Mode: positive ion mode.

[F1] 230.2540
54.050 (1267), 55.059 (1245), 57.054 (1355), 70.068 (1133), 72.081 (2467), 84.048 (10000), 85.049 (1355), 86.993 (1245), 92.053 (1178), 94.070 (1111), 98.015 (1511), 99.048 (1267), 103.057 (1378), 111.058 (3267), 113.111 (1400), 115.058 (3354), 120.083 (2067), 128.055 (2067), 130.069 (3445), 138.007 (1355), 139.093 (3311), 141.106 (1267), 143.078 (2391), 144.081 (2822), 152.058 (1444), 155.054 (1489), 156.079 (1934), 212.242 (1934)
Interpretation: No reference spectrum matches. Formula: undetermined. Precursor loses H2O to 212.242. RT 1.1 min.

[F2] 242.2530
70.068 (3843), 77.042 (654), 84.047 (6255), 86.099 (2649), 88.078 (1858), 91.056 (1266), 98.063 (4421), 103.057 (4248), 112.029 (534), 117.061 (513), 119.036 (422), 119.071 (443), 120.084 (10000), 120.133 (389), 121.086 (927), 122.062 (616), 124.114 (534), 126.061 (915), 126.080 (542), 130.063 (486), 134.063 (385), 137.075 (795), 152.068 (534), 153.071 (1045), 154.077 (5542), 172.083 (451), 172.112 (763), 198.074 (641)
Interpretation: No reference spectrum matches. Formula: undetermined. RT 1.1 min.

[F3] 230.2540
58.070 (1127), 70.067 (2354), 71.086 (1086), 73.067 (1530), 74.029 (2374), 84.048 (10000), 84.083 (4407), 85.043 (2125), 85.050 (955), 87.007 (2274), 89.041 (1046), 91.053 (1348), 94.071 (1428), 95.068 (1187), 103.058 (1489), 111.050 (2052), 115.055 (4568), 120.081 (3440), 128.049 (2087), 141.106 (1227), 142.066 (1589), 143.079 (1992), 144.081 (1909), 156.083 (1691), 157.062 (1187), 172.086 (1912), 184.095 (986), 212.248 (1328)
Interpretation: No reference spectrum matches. Formula: undetermined. RT 1.1 min.

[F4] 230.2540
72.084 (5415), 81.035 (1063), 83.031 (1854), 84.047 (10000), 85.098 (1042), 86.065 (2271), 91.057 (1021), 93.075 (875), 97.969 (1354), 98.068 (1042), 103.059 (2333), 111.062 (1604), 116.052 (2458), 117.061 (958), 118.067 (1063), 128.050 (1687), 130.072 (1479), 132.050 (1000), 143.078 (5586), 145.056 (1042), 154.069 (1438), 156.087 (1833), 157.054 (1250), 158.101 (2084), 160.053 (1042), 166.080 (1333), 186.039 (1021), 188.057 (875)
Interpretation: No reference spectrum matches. Formula: undetermined. RT 1.1 min.

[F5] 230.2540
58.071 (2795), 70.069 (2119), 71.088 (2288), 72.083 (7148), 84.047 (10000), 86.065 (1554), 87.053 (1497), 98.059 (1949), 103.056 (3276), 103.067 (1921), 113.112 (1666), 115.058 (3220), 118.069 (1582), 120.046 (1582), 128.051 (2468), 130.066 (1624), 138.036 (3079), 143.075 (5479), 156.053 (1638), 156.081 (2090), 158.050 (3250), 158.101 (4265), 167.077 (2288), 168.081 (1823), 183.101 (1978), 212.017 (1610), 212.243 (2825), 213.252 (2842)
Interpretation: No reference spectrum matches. Formula: undetermined. Precursor loses H2O to 212.243. RT 1.1 min.

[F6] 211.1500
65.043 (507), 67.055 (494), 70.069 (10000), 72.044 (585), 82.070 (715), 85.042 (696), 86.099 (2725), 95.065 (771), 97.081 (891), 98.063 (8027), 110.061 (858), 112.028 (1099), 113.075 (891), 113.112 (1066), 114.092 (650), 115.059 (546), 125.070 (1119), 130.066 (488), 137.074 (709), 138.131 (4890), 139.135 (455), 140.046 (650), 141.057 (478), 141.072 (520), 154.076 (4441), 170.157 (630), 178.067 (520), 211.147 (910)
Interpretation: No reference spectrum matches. Formula: undetermined. RT 1.1 min.

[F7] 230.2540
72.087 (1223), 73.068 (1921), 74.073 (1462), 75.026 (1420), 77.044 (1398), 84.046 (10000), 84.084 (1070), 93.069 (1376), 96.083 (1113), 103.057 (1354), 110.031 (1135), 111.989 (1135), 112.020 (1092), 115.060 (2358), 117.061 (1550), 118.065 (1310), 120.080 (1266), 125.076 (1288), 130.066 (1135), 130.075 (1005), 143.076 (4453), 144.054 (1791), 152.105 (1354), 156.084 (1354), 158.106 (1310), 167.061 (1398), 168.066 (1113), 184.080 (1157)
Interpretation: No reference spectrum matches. Formula: undetermined. RT 1.1 min.

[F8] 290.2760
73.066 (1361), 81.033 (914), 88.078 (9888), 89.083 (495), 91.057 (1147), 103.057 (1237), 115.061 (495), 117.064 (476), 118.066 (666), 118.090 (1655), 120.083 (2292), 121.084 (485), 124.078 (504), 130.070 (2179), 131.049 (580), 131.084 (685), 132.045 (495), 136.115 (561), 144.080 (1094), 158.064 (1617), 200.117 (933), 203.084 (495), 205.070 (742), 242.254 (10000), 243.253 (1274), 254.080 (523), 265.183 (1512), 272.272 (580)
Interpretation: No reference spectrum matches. Formula: undetermined. Fragments with one fitting formula: 73.066 C4H9O+. RT 1.2 min.

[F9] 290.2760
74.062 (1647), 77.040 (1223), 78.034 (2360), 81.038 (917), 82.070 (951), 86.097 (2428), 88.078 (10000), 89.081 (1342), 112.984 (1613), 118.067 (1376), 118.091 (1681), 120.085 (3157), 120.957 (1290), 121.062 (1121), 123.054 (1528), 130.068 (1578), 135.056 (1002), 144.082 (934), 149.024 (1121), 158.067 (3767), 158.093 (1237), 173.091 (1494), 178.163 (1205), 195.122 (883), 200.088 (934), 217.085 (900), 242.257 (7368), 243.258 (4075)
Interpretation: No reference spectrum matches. Formula: undetermined. Fragments with one fitting formula: 86.097 C5H12N+, 78.034 C5H4N+, 77.040 C6H5+. Often a marker: 86.097 (leucine or isoleucine immonium); isomers are possible. RT 1.2 min.

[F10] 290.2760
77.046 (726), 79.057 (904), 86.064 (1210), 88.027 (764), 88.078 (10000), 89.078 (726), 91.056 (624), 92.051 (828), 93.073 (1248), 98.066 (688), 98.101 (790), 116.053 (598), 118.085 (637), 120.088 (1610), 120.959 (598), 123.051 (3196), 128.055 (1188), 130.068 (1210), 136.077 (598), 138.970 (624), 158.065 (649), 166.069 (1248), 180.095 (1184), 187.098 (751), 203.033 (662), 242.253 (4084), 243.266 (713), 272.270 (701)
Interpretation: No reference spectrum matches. Formula: undetermined. RT 1.2 min.

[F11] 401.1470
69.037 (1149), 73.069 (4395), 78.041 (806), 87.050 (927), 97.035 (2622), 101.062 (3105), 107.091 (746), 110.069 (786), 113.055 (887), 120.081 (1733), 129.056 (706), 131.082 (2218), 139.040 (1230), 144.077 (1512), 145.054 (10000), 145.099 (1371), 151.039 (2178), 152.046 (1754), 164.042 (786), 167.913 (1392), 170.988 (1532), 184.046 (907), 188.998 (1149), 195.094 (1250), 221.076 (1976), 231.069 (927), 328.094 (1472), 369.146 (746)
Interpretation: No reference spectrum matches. Formula: undetermined. Fragments with one fitting formula: 152.046 C6H6N3O2+, 139.040 C7H7O3+, 131.082 C5H11N2O2+, 120.081 C8H10N+. Often a marker: 120.081 (phenylalanine immonium); isomers are possible. RT 1.3 min.

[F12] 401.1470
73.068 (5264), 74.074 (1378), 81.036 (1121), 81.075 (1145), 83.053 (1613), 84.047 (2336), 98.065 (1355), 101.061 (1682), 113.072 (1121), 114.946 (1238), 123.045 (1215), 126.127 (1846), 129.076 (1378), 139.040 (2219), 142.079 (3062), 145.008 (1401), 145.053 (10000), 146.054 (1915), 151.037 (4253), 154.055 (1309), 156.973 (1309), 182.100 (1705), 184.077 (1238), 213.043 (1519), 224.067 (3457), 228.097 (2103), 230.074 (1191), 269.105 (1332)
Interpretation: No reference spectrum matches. Formula: undetermined. Fragments with one fitting formula: 139.040 C7H7O3+, 123.045 C7H7O2+, 113.072 C5H9N2O+. RT 1.3 min.

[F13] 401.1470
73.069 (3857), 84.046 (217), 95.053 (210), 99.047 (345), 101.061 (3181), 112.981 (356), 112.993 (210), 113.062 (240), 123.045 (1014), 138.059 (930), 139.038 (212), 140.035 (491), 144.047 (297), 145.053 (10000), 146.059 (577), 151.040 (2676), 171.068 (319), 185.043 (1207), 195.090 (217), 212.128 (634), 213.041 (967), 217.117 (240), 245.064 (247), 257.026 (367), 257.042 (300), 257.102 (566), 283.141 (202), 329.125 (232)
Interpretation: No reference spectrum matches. Formula: undetermined. Fragments with one fitting formula: 123.045 C7H7O2+, 101.061 C5H9O2+. RT 1.3 min.

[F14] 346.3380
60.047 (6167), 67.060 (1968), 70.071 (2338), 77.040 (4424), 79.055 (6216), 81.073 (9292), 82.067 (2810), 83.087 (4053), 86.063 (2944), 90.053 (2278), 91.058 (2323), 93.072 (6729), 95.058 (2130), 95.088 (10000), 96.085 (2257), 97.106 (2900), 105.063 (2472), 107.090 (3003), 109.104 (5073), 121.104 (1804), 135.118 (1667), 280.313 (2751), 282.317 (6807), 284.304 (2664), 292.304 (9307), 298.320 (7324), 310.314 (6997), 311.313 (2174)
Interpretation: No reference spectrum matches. Formula: undetermined. Fragments with one fitting formula: 135.118 C10H15+, 83.087 C6H11+, 79.055 C6H7+. RT 1.4 min.

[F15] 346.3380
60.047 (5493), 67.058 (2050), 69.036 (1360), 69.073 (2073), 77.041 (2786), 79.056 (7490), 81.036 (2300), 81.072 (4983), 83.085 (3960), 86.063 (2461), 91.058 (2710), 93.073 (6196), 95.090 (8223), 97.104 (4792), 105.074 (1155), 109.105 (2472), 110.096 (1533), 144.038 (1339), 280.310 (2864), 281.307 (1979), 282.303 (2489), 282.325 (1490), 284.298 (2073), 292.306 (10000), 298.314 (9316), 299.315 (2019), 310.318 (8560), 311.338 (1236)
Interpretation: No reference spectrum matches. Formula: undetermined. Precursor loses 3 H2O to 292.306. RT 1.5 min.

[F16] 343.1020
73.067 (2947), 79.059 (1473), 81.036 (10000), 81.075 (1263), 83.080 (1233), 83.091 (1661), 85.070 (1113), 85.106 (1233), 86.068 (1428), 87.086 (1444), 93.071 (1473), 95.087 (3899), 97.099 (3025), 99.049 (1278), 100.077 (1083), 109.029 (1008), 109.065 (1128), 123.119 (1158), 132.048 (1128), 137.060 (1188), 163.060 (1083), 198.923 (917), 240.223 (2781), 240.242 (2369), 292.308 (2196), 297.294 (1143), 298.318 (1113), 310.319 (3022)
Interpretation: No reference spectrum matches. Formula: undetermined. Fragments with one fitting formula: 93.071 C7H9+. RT 1.5 min.

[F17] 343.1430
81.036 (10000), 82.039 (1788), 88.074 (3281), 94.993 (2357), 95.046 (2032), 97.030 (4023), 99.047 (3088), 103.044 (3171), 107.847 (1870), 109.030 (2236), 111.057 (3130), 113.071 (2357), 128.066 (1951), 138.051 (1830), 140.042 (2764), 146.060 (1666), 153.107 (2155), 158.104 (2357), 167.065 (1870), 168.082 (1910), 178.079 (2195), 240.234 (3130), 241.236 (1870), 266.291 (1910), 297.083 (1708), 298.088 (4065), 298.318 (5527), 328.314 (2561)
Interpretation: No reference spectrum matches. Formula: undetermined. Fragments with one fitting formula: 113.071 C5H9N2O+, 111.057 C5H7N2O+. RT 1.6 min.

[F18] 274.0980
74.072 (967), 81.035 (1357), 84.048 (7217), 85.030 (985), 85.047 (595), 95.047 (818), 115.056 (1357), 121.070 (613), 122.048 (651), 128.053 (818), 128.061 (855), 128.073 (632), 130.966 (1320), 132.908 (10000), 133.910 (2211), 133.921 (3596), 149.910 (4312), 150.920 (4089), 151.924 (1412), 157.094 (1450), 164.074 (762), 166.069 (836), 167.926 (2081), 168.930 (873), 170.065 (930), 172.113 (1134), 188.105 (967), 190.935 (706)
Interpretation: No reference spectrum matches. Formula: undetermined. Fragments with one fitting formula: 74.072 C2H8N3+. RT 1.7 min.

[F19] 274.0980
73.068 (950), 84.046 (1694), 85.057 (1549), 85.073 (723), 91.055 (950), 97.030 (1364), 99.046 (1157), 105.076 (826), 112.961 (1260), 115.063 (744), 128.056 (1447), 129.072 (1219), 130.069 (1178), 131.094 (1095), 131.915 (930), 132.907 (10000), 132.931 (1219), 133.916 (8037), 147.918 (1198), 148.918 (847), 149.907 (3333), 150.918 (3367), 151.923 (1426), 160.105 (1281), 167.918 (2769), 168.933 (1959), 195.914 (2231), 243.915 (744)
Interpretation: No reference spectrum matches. Formula: undetermined. Fragments with one fitting formula: 91.055 C7H7+, 84.046 C4H6NO+. Often a marker: 84.046 (glutamate or glutamine fragment); isomers are possible. RT 1.8 min.

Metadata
Source: Bacillus velezensis and Rhizoctonia solani
Instrument: Xevo G2 Q-Tof
Preparation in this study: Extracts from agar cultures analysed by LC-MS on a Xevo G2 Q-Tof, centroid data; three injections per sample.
Treatment: co-culture with R. solani
Setting: co-culture zone, pathogen side
Title: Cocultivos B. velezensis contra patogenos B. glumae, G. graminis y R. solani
Tags: coculture
Repository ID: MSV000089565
